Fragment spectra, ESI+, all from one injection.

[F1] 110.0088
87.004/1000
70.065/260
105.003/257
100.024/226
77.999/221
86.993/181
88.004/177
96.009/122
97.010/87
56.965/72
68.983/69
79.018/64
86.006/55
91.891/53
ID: Likely magnesium adduct ion: MgC3H4NO2+. (p = 0.94). tR 4.8 min.

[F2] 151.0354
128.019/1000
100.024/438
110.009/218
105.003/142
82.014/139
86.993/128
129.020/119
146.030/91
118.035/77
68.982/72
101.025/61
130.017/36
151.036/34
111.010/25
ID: Likely magnesium adduct ion: MgC5H7N2O2+. (p = 0.79). tR 4.8 min.

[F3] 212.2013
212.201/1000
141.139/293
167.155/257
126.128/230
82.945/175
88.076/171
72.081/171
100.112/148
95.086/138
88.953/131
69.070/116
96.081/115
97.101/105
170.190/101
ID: Likely formula C13H25NO ([M+H]+, ion C13H26NO+). (p = 0.84). tR 4.7 min.
Peak formulas, by exact mass: m/z 69.070 C5H9+ | m/z 72.081 C4H10N+ | m/z 88.076 C4H10NO+ | m/z 95.086 C7H11+ | m/z 96.081 C6H10N+ | m/z 97.101 C7H13+ | m/z 100.112 C6H14N+ | m/z 126.128 C8H16N+ (loss of C5H10O) | m/z 170.190 C11H24N+ (loss of C2H2O) | m/z 212.201 C13H26NO+ precursor
Ranked candidates for C13H25NO [M+H]+: 0.34 N-Ethyl-4-menthane-3-carboxamide, CCNC(=O)C1CC(C)CCC1C(C)C | 0.04 N-undec-10-enylacetamide, C=CCCCCCCCCCNC(C)=O | 0.62 something else

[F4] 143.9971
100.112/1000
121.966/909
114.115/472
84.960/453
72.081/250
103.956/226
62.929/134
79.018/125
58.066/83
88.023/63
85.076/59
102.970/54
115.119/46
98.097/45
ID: Fragments with one fitting formula: 79.018 C5H3O+. No formula scored well. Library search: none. tR 5.0 min.

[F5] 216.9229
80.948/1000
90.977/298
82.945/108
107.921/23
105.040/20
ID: Likely salt cluster ion: C2O2ClF3Na3+. (p = 0.97). tR 4.8 min.

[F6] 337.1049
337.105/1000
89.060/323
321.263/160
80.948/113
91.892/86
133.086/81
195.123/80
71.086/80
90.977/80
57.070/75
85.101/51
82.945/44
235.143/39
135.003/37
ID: Best ion formula, uncertain: C18H18NaO5+. This ion alone may not settle the call. tR 5.1 min.

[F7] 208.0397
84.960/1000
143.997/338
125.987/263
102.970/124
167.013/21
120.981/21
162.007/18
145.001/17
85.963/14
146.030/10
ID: Likely calcium adduct ion: CaC7H10N3O2+. (p = 0.80). tR 4.7 min.

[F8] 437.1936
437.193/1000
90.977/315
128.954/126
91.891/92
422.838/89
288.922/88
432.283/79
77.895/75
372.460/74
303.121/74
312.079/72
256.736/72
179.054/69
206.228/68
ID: Best ion formula, uncertain: C24H30NaO6+. A better scan would help confirm this. tR 5.0 min.

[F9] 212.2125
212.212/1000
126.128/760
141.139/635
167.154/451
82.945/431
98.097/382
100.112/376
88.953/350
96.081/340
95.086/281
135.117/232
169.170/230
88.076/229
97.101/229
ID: Best ion formula, uncertain: C12H26N3+. (p = 0.88). tR 4.7 min.
Peak formulas, by exact mass: m/z 95.086 C7H11+ | m/z 96.081 C6H10N+ | m/z 97.101 C7H13+ | m/z 98.097 C6H12N+ | m/z 100.112 C6H14N+ | m/z 126.128 C8H16N+ (loss of C4H10N2) | m/z 141.139 C8H17N2+ (loss of C4H9N) | m/z 167.154 C10H19N2+ (loss of C2H7N) | m/z 169.170 C10H21N2+ (loss of C2H5N) | m/z 212.212 C12H26N3+ precursor

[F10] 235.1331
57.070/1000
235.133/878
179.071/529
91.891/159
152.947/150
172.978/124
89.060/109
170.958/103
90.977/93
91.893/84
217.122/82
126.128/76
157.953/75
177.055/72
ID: Likely formula C14H18O3 ([M+H]+, ion C14H19O3+). (p = 0.90). tR 4.7 min.
Peak formulas, by exact mass: m/z 57.070 C4H9+ | m/z 177.055 C10H9O3+ (loss of C4H10) | m/z 179.071 C10H11O3+ (loss of C4H8) | m/z 217.122 C14H17O2+ (loss of H2O) | m/z 235.133 C14H19O3+ precursor

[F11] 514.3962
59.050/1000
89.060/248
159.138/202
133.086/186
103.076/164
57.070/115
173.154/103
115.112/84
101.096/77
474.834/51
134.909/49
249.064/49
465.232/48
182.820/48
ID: Best ion formula, uncertain: C25H56NO9+. (p = 0.58). tR 4.7 min.
Peak formulas, by exact mass: m/z 57.070 C4H9+ | m/z 59.050 C3H7O+ | m/z 89.060 C4H9O2+ | m/z 101.096 C6H13O+ | m/z 103.076 C5H11O2+ | m/z 115.112 C7H15O+ | m/z 133.086 C6H13O3+ | m/z 159.138 C9H19O2+ | m/z 173.154 C10H21O2+

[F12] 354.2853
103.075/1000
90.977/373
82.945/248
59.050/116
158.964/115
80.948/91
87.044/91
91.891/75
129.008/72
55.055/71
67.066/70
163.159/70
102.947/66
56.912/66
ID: Likely formula C17H36O6 ([M+NH4]+, ion C17H40NO6+). A better scan would help confirm this. (p = 0.79). tR 5.0 min.
Peak formulas, by exact mass: m/z 55.055 C4H7+ | m/z 59.050 C3H7O+ | m/z 87.044 C4H7O2+ | m/z 103.075 C5H11O2+
Ranked candidates for C17H36O6 [M+NH4]+: 0.11 CCCCCCOCCOCCOCCOCCOCCOC | 0.89 something else

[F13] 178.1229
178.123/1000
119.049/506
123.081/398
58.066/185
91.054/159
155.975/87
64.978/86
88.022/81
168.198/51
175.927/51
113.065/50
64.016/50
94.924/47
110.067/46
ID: Likely formula C11H15NO ([M+H]+, ion C11H16NO+). A better scan would help confirm this. (p = 0.72). tR 4.8 min.
Peak formulas, by exact mass: m/z 58.066 C3H8N+ | m/z 91.054 C7H7+ (loss of C4H9NO) | m/z 119.049 C8H7O+ (loss of C3H9N) | m/z 123.081 C8H11O+ (loss of C3H5N) | m/z 178.123 C11H16NO+ precursor

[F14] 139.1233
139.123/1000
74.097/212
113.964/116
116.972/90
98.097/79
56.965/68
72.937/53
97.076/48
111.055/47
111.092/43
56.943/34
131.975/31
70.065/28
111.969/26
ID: Best ion formula, uncertain: C8H15N2+. A better scan would help confirm this. tR 5.2 min.

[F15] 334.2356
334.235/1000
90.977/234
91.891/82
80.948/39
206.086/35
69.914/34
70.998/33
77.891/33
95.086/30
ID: The ion is C18H33NNaO3+. This ion alone may not settle the call. tR 5.2 min.

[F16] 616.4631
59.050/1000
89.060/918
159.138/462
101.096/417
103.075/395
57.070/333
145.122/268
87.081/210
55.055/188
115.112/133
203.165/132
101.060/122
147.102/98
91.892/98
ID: Tentatively CCCCCCCCCCOCCOCCOCCOCCOCCOCCOCCOCCOCCOCCO or a related isomer (C30H62O11, [M+NH4]+). (p = 0.51). tR 4.8 min.
Peak formulas, by exact mass: m/z 55.055 C4H7+ | m/z 57.070 C4H9+ | m/z 59.050 C3H7O+ | m/z 87.081 C5H11O+ | m/z 89.060 C4H9O2+ | m/z 101.060 C5H9O2+ | m/z 101.096 C6H13O+ | m/z 103.075 C5H11O2+ | m/z 115.112 C7H15O+ | m/z 145.122 C8H17O2+ | m/z 147.102 C7H15O3+ | m/z 159.138 C9H19O2+ | m/z 203.165 C11H23O3+

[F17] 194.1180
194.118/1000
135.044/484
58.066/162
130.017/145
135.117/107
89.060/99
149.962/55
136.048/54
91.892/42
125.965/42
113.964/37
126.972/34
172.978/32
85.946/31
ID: Best ion formula, uncertain: C11H16NO2+. (p = 0.80). tR 5.0 min.
Peak formulas, by exact mass: m/z 58.066 C3H8N+ | m/z 135.044 C8H7O2+ (loss of C3H9N) | m/z 135.117 C10H15+ (loss of CHNO2) | m/z 194.118 C11H16NO2+ precursor
Ranked candidates: 0.30 (3-carboxyphenyl)methyl-trimethylazanium, C[N+](C)(C)Cc1cccc(C(=O)O)c1 as [M]+ | 0.17 (4-carboxyphenyl)methyl-trimethylazanium, C[N+](C)(C)Cc1ccc(C(=O)O)cc1 as [M]+ | 0.07 1,3-Benzodioxolylbutanamine, CCC(N)Cc1ccc2c(c1)OCO2 as [M+H]+ | 0.46 something else

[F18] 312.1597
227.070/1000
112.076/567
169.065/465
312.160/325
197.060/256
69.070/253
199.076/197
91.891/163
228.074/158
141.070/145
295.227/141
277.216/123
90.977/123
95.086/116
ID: [M+H]+ of C19H21NO3; best candidate, uncertain: Piperettine, O=C(C=CC=CC=Cc1ccc2c(c1)OCO2)N1CCCCC1. Likely class: Benzodioxoles. (p = 0.69). tR 5.0 min.
Peak formulas, by exact mass: m/z 69.070 C5H9+ | m/z 95.086 C7H11+ | m/z 112.076 C6H10NO+ | m/z 141.070 C11H9+ | m/z 169.065 C12H9O+ | m/z 197.060 C13H9O2+ | m/z 199.076 C13H11O2+ | m/z 227.070 C14H11O3+ (loss of C5H11N) | m/z 312.160 C19H22NO3+ precursor
Ranked candidates for C19H21NO3 [M+H]+: 0.69 Piperettine, O=C(C=CC=CC=Cc1ccc2c(c1)OCO2)N1CCCCC1 | 0.31 something else

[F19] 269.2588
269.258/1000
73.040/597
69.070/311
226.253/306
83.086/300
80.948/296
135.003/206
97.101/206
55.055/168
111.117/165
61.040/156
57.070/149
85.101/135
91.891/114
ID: Likely formula C16H32N2O ([M+H]+, ion C16H33N2O+). (p = 0.75). tR 5.0 min.
Peak formulas, by exact mass: m/z 55.055 C4H7+ | m/z 57.070 C4H9+ | m/z 69.070 C5H9+ | m/z 73.040 C2H5N2O+ | m/z 83.086 C6H11+ | m/z 85.101 C6H13+ | m/z 97.101 C7H13+ | m/z 111.117 C8H15+ | m/z 226.253 C15H32N+ (loss of HNCO) | m/z 269.258 C16H33N2O+ precursor

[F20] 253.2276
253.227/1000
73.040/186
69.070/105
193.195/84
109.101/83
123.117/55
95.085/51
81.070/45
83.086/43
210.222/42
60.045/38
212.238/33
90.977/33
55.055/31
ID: Best ion formula, uncertain: C15H29N2O+. (p = 0.80). tR 5.0 min.
Peak formulas, by exact mass: m/z 55.055 C4H7+ | m/z 60.045 C2H6NO+ | m/z 69.070 C5H9+ | m/z 73.040 C2H5N2O+ | m/z 81.070 C6H9+ | m/z 83.086 C6H11+ | m/z 95.085 C7H11+ | m/z 109.101 C8H13+ | m/z 123.117 C9H15+ | m/z 193.195 C14H25+ (loss of CH4N2O) | m/z 210.222 C14H28N+ (loss of HNCO) | m/z 253.227 C15H29N2O+ precursor

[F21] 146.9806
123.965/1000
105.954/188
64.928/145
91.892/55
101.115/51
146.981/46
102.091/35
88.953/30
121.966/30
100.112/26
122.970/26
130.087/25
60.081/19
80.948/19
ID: Reads as inorganic or metal-containing ion. (p = 0.80). tR 4.9 min.

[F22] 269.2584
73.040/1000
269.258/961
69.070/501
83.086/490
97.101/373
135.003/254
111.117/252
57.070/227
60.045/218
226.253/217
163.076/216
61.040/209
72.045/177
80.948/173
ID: Likely formula C16H32N2O ([M+H]+, ion C16H33N2O+). (p = 0.78). tR 4.6 min.
Peak formulas, by exact mass: m/z 57.070 C4H9+ | m/z 60.045 C2H6NO+ | m/z 69.070 C5H9+ | m/z 72.045 C3H6NO+ | m/z 73.040 C2H5N2O+ | m/z 83.086 C6H11+ | m/z 97.101 C7H13+ | m/z 111.117 C8H15+ | m/z 226.253 C15H32N+ (loss of HNCO) | m/z 269.258 C16H33N2O+ precursor

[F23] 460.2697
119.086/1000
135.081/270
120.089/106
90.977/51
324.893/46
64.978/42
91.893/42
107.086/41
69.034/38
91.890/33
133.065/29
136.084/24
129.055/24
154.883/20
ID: Best ion formula, uncertain: C26H38NO6+. A better scan would help confirm this. (p = 0.88). tR 5.0 min.
Peak formulas, by exact mass: m/z 107.086 C8H11+ | m/z 119.086 C9H11+ | m/z 135.081 C9H11O+

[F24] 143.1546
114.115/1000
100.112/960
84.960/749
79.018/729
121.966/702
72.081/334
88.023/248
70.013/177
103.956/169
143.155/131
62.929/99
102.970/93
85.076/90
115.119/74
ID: Likely formula C8H18N2 ([M+H]+, ion C8H19N2+). Some main peaks are unassigned, so the spectrum may be mixed. tR 4.8 min.

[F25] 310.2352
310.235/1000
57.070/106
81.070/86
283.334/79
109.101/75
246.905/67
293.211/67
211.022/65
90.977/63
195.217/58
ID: The ion is C16H33NNaO3+. This ion alone may not settle the call. tR 4.8 min.

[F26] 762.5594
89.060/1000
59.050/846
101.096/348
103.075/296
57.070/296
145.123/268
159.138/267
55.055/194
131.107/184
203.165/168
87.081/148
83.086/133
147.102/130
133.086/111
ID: Best ion formula, uncertain: C37H80NO14+. (p = 0.84). tR 5.0 min.
Peak formulas, by exact mass: m/z 55.055 C4H7+ | m/z 57.070 C4H9+ | m/z 59.050 C3H7O+ | m/z 83.086 C6H11+ | m/z 87.081 C5H11O+ | m/z 89.060 C4H9O2+ | m/z 101.096 C6H13O+ | m/z 103.075 C5H11O2+ | m/z 131.107 C7H15O2+ | m/z 133.086 C6H13O3+ | m/z 145.123 C8H17O2+ | m/z 147.102 C7H15O3+ | m/z 159.138 C9H19O2+ | m/z 203.165 C11H23O3+

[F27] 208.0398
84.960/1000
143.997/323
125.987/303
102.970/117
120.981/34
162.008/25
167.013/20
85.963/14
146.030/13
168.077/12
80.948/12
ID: Likely calcium adduct ion: CaC7H10N3O2+. (p = 0.80). tR 5.2 min.

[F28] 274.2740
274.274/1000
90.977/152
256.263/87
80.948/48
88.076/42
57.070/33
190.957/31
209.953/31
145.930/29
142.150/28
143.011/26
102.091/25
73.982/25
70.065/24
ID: The ion is C16H36NO2+. tR 4.9 min.

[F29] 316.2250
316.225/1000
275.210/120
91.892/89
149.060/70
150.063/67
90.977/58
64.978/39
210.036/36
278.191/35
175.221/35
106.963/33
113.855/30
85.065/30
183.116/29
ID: The ion is C18H31NNaO2+. This ion alone may not settle the call. tR 5.1 min.

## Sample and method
Source: Homo sapiens
Instrument: Q Exactive
Run details: material: serum
Project: U19 T1000 Serum Untargeted Metabolomics
